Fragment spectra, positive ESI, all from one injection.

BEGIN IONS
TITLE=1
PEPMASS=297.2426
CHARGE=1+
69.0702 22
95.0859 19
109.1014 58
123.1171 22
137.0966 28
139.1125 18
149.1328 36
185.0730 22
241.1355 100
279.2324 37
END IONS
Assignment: Likely formula C18H32O3 ([M+H]+, ion C18H33O3+). Estimated probability 0.74. Elutes at 5.7 min.
Peak formulas, by exact mass: m/z 279.2324 C18H31O2+ loss of H2O; m/z 149.1328 C11H17+; m/z 139.1125 C9H15O+; m/z 137.0966 C9H13O+; m/z 123.1171 C9H15+; m/z 109.1014 C8H13+; m/z 95.0859 C7H11+; m/z 69.0702 C5H9+

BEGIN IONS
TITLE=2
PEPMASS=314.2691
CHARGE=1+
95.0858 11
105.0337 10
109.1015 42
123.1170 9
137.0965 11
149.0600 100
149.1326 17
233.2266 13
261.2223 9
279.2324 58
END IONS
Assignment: The ion is C18H36NO3+. Estimated probability 0.99. Elutes at 5.7 min.
Peak formulas, by exact mass: m/z 279.2324 C18H31O2+ loss of H2O + NH3; m/z 261.2223 C18H29O+ loss of 2 H2O + NH3; m/z 233.2266 C17H29+ loss of CH7NO3; m/z 149.1326 C11H17+; m/z 137.0965 C9H13O+; m/z 123.1170 C9H15+; m/z 109.1015 C8H13+; m/z 105.0337 C7H5O+; m/z 95.0858 C7H11+

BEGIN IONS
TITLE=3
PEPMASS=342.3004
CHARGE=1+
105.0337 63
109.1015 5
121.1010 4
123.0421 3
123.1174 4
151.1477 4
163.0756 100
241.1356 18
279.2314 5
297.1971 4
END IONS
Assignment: Tentative composition C20H40NO3+. Elutes at 5.7 min.

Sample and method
Species: Homo sapiens
Mass spectrometer: Q Exactive
Preparation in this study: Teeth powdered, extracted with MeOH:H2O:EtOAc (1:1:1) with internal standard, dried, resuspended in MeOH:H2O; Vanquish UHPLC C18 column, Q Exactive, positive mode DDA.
Sample: material: tooth crown (enamel and dentin); treatment: no bleaching (control); method: C18 LC-MS/MS positive mode DDA, Q Exactive
Project: phase 3 300 human teeth samples
